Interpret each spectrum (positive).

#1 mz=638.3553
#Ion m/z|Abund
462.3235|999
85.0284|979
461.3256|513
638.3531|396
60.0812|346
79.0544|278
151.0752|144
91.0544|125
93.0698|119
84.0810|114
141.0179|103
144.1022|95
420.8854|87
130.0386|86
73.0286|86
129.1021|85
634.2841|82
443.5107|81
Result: Losses from the precursor: C6H8O6 to 462.3235. Fragments with one fitting formula: 144.1022 C7H14NO2+, 129.1021 C6H13N2O+, 93.0698 C7H9+, 91.0544 C7H7+, 85.0284 C4H5O2+, 84.0810 C5H10N+, 79.0544 C6H7+, 73.0286 C3H5O2+, 60.0812 C3H10N+. Often a marker: 85.0284 (the acylcarnitine marker); isomers are possible. tR 4.5 min.

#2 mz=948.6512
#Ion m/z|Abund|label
412.2846|999|C26H38NO3+
430.2951|645|C26H40NO4+
466.3162|527|C26H44NO6+
337.2523|436|C24H33O+
448.3057|339|C26H42NO5+
319.2418|214|C24H31+
413.2883|135|
209.1324|98|C16H17+
76.0395|94|C2H6NO2+
227.1434|90|C16H19O+
431.2987|81|
158.0812|81|C7H12NO3+
213.1638|57|C16H21+
467.3214|56|
338.2545|54|
449.3088|35|
227.1782|34|
199.1475|32|
Result: [2M+NH4]+ of C26H43NO6; best candidate, uncertain: glycocholic acid, CC(CCC(=O)NCC(=O)O)C1CCC2C3C(O)CC4CC(O)CCC4(C)C3CC(O)C12C. Likely class: Steroids and steroid derivatives. Another ion of the same compound would help confirm this. Estimated probability 0.66. tR 4.5 min.

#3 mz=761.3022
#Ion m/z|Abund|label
299.1383|999|C17H19N2O3+
475.1707|339|C23H27N2O9+
241.1335|171|C15H17N2O+
300.1420|101|
476.1737|50|
271.1446|34|
287.1372|21|
457.1598|20|
297.1236|11|
301.1548|11|
Result: C39H45N4O12+; most likely C39H44N4O12 as [M+H]+. No structure assigned. Likely class: Tetrapyrroles and derivatives. Estimated probability 0.93. tR 4.5 min.
Ranked candidates for C39H44N4O12 [M+H]+: Bilirubin glucuronide, C=CC1=C(C)C(=Cc2[nH]c(Cc3[nH]c(C=C4NC(=O)C(C)=C4C=C)c(C)c3CCC(=O)O)c(CCC(=O)OC3OC(C(=O)O)C(O)C(O)C3O)c2C)NC1=O (0.25); mono(glucosyluronic acid)bilirubin, C=CC1=C(C)C(=Cc2[nH]c(Cc3[nH]c(C=C4NC(=O)C(C)=C4C=C)c(C)c3CCC(=O)OC3OC(C(=O)O)C(O)C(O)C3O)c(CCC(=O)O)c2C)NC1=O (0.21); C=CC1=C(C)C(=Cc2[nH]c(Cc3[nH]c(C=C4NC(=O)C(C)=C4C=C)c(C)c3CCC(=O)O)c(CCC(=O)OC3C(O)OC(C(=O)O)C(O)C3O)c2C)NC1=O (0.06); something else (0.48)

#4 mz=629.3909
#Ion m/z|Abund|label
381.3151|999|
399.3264|686|C27H43O2+
89.0597|527|C4H9O2+
133.0861|352|C6H13O3+
253.1948|233|C19H25+
127.1116|233|C8H15O+
109.1010|206|C8H13+
363.3051|201|
382.3199|196|
73.0285|185|C3H5O2+
400.3285|156|
414.2999|150|
145.1009|100|C11H13+
87.0440|97|C4H7O2+
80.0546|94|
102.0676|78|
107.0852|74|C8H11+
187.1473|71|C14H19+
Result: C33H57O11+; most likely C33H56O11 as [M+H]+. No structure assigned. Estimated probability 0.95. tR 4.5 min.

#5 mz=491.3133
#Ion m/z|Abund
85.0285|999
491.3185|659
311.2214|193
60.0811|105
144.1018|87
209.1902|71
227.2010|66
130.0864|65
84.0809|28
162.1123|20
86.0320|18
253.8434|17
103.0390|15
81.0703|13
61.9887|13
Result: Fragments with one fitting formula: 144.1018 C7H14NO2+, 130.0864 C6H12NO2+, 85.0285 C4H5O2+, 60.0811 C3H10N+. Often a marker: 85.0285 (the acylcarnitine marker); isomers are possible. tR 4.6 min.

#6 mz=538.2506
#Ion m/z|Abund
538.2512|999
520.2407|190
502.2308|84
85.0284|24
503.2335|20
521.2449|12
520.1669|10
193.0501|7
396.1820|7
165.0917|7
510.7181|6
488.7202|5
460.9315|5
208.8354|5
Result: Losses from the precursor: H2O to 520.2407, 2 H2O to 502.2308. Fragments with one fitting formula: 85.0284 C4H5O2+. tR 4.6 min.

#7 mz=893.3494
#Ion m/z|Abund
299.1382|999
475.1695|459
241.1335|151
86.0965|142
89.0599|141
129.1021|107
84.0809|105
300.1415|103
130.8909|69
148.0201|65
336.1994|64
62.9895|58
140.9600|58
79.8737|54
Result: Fragments with one fitting formula: 129.1021 C6H13N2O+, 89.0599 C4H9O2+, 86.0965 C5H12N+, 84.0809 C5H10N+. tR 4.6 min.

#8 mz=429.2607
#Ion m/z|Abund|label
429.2612|999|precursor
133.0650|127|C9H9O+
85.0285|24|C4H5O2+
134.1168|19|
121.9060|18|
317.3438|17|
209.0882|17|
103.9150|17|
306.7743|17|
76.0395|16|
81.0698|16|C6H9+
97.8536|15|
57.9160|13|
Result: [M+Na]+ of C24H38O5; best candidate, uncertain: 7-Ketodeoxycholic acid, CC(CCC(=O)O)C1CCC2C3C(=O)CC4CC(O)CCC4(C)C3CC(O)C12C. Likely class: Steroids and steroid derivatives. Another ion of the same compound would help confirm this. Estimated probability 0.54. tR 4.6 min.

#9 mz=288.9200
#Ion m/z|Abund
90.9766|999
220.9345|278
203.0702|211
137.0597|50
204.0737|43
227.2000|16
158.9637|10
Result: Likely inorganic or metal-containing ion. Estimated probability 0.80. tR 4.6 min.

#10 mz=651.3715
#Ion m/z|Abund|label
475.3399|999|C27H48NaO5+
89.0597|423|C4H9O2+
165.0911|208|C10H13O2+
133.0858|148|C6H13O3+
87.0441|122|C4H7O2+
651.3697|120|precursor
73.0285|115|C3H5O2+
476.3406|115|
102.0676|95|
177.1118|85|C8H17O4+
124.0810|48|
80.0546|41|
86.0962|37|
131.0701|28|
221.8262|26|
248.8036|24|
156.8738|24|
66.0680|19|
Result: C33H56NaO11+; most likely C33H56O11 as [M+Na]+. No structure assigned. Likely class: Steroids and steroid derivatives. Estimated probability 0.85. tR 4.7 min.

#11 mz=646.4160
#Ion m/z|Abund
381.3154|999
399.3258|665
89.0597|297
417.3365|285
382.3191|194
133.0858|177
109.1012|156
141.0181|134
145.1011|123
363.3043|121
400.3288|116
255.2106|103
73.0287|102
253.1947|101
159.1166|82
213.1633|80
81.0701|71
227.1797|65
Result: C33H60NO11+; most likely C33H56O11 as [M+NH4]+. No structure assigned. tR 4.7 min.

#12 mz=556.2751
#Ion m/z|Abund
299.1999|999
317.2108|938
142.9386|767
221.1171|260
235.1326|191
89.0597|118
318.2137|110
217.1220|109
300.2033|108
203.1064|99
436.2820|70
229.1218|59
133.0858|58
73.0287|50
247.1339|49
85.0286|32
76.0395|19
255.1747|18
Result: Fragments with one fitting formula: 133.0858 C6H13O3+, 89.0597 C4H9O2+, 73.0287 C3H5O2+. tR 4.7 min.

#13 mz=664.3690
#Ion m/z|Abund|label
85.0285|999|C4H5O2+
488.3359|724|C29H46NO5+
89.0595|494|C4H9O2+
60.0812|389|C3H10N+
91.0543|264|C7H7+
73.0286|252|C3H5O2+
133.0860|245|C6H13O3+
664.3681|207|precursor
131.0854|174|C10H11+
79.0544|168|C6H7+
67.0546|98|C5H7+
93.0696|96|C7H9+
119.0855|93|C9H11+
144.1018|88|C7H14NO2+
141.0180|86|C6H5O4+
87.0441|82|C4H7O2+
81.0700|81|C6H9+
105.0697|81|C8H9+
Result: C35H54NO11+; most likely C35H53NO11 as [M+H]+. No structure assigned. Estimated probability 0.79. tR 4.7 min.

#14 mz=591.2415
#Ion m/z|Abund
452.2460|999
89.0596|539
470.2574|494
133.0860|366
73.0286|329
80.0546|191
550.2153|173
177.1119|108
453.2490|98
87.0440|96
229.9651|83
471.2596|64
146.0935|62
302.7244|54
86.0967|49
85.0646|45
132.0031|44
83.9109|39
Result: Fragments with one fitting formula: 133.0860 C6H13O3+, 89.0596 C4H9O2+, 87.0440 C4H7O2+, 73.0286 C3H5O2+. Often a marker: 133.0860 (polyethylene glycol unit), 89.0596 (polyethylene glycol unit); isomers are possible. tR 4.7 min.

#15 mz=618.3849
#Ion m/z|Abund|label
85.0285|999|C4H5O2+
442.3528|416|C25H48NO5+
618.3823|195|precursor
60.0812|141|C3H10N+
424.3430|107|C25H46NO4+
69.0703|93|C5H9+
89.0597|76|C4H9O2+
141.0179|52|C6H5O4+
95.0855|50|C7H11+
73.0286|47|C3H5O2+
133.0856|30|
144.1019|30|
97.1010|30|
443.3542|30|
83.0857|28|
81.0701|28|
147.1162|22|
55.0546|20|
Result: C31H56NO11+; most likely C31H55NO11 as [M+H]+. No structure assigned. Likely class: Fatty Acyls. Estimated probability 0.85. tR 4.7 min.

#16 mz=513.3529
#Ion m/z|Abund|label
76.0395|999|C2H6NO2+
513.3514|750|precursor
85.0285|525|C4H5O2+
121.1009|261|C9H13+
81.0699|219|C6H9+
107.0855|186|C8H11+
133.1008|178|C10H13+
135.1165|162|C10H15+
149.1323|157|C11H17+
95.0853|98|C7H11+
277.2166|97|C18H29O2+
60.0812|94|C3H10N+
85.0646|92|C5H9O+
339.2672|84|C24H35O+
337.2336|75|C15H33N2O6+
321.2560|75|
93.0699|68|C7H9+
340.2732|63|
Result: Ion formula probably C27H49N2O7+. Estimated probability 0.73. tR 4.7 min.

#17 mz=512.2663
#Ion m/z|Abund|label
76.0395|999|C2H6NO2+
85.0649|246|C5H9O+
321.2572|243|C24H33+
339.2675|206|C24H35O+
81.0698|137|C6H9+
147.1170|133|C11H15+
133.1010|85|C10H13+
414.3010|79|C26H40NO3+
161.1320|77|C12H17+
159.1170|73|C12H15+
201.1631|71|C15H21+
135.1163|65|C10H15+
175.1479|64|C13H19+
149.1322|63|C11H17+
145.1007|59|C11H13+
151.0749|59|C9H11O2+
107.0855|56|C8H11+
158.0808|55|C7H12NO3+
Result: C26H42NO7S+; most likely C26H41NO7S as [M+H]+. No structure assigned. Likely class: Steroids and steroid derivatives. Estimated probability 0.71. tR 4.8 min.
Ranked candidates: CC(CCC(=O)NCC(=O)O)C1CCC2C3CC=C4CC(OS(=O)(=O)O)CCC4(C)C3CCC12C as [M+H]+ (0.27); CC(CCC(=O)NCC(=O)O)C1CCC2C3C(O)CC4CC(OS(=O)(=O)O)CCC4(C)C3CCC12C as [M+H-H2O]+ (0.05); something else (0.68)

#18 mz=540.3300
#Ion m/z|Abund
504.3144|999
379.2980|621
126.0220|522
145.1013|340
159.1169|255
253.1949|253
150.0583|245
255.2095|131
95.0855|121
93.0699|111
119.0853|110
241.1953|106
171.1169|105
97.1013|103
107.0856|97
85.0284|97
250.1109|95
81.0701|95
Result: Fragments with one fitting formula: 171.1169 C13H15+, 159.1169 C12H15+, 145.1013 C11H13+, 119.0853 C9H11+, 107.0856 C8H11+, 97.1013 C7H13+, 95.0855 C7H11+, 93.0699 C7H9+, 85.0284 C4H5O2+, 81.0701 C6H9+. tR 4.8 min.

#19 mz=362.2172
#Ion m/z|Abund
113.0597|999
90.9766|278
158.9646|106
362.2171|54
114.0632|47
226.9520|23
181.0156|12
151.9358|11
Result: Fragments with one fitting formula: 113.0597 C6H9O2+. Ranked ion formulas (unconfirmed): C17H32NO7+, score 0.17. tR 4.8 min.

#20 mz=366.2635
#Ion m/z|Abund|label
85.0285|999|C4H5O2+
366.2637|762|precursor
67.0546|180|C5H7+
60.0813|178|C3H10N+
95.0856|140|C7H11+
109.1013|121|C8H13+
81.0701|55|C6H9+
163.1477|51|C12H19+
107.0855|42|C8H11+
93.0701|41|C7H9+
187.1477|32|
121.1015|32|
126.0523|32|
144.1016|31|
240.2341|29|
330.8298|28|
262.2144|27|
205.1591|27|
Result: Tentatively the lipid CAR 14:3 (C21H35NO4, [M+H]+). Estimated probability 0.68. tR 4.9 min.

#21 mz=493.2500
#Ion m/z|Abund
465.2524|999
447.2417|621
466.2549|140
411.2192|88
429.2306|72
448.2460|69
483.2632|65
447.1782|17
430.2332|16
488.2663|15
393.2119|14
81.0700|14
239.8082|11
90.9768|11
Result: Ranked ion formulas (unconfirmed): C32H33N2O3+, score 0.31. tR 5.0 min.

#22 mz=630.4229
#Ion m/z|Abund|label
383.3310|999|
89.0597|460|C4H9O2+
365.3205|400|
127.1118|330|C8H15O+
133.0859|265|C6H13O3+
73.0287|227|C3H5O2+
141.0181|193|C6H5O4+
109.1012|158|C8H13+
80.0545|149|
102.0675|138|
201.1638|137|C15H21+
87.0440|132|C4H7O2+
384.3339|118|
255.2107|117|C19H27+
189.1645|115|C14H21+
175.1481|113|C13H19+
135.1170|111|C10H15+
215.1797|110|C16H23+
Result: C33H60NO10+; most likely C33H56O10 as [M+NH4]+. No structure assigned. Estimated probability 0.71. tR 5.0 min.

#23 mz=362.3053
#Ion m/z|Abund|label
362.3055|999|precursor
91.0542|488|C7H7+
90.9767|307|
270.2422|224|C16H32NO2+
158.9640|164|
58.0656|142|C3H8N+
226.9524|41|
130.8773|9|
135.0005|8|
214.8305|8|
Result: [M]+ of C23H40NO2; probably C[N+](C)(CCCCCCCCCCCCCC(=O)O)Cc1ccccc1 or a near isomer. Likely class: Benzene and substituted derivatives. Estimated probability 0.72. tR 5.0 min.
Ranked candidates for C23H40NO2 [M]+: C[N+](C)(CCCCCCCCCCCCCC(=O)O)Cc1ccccc1 (0.72); something else (0.28)

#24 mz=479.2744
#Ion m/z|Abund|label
123.0553|999|C6H7N2O+
347.2333|142|C20H31N2O3+
286.2166|138|C19H28NO+
330.2054|132|C20H28NO3+
304.2259|115|
302.2112|103|C19H28NO2+
85.0286|87|C4H5O2+
124.0590|32|
73.0287|30|
301.2289|29|
146.0600|25|
312.1971|25|
434.9148|23|
106.0287|21|
88.9478|20|
162.0550|20|
97.0281|19|
91.0054|18|
Result: Ion formula probably C25H39N2O7+. Estimated probability 0.59. tR 5.0 min.

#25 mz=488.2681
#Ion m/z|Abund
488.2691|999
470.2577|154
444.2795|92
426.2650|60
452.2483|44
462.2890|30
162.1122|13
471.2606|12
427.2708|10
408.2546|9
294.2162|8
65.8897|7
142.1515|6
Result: Losses from the precursor: H2O to 470.2577, 2 H2O to 452.2483, CO2 to 444.2795. Fragments with one fitting formula: 162.1122 C7H16NO3+. tR 5.0 min.

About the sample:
Organism or sample type: Homo sapiens
MS platform: Q Exactive
Preparation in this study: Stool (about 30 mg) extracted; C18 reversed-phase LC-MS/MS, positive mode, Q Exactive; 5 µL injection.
Material: feces
Clinical group: inflammatory bowel disease
Method: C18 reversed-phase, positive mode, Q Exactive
Data set: SEED - Hyperbaric
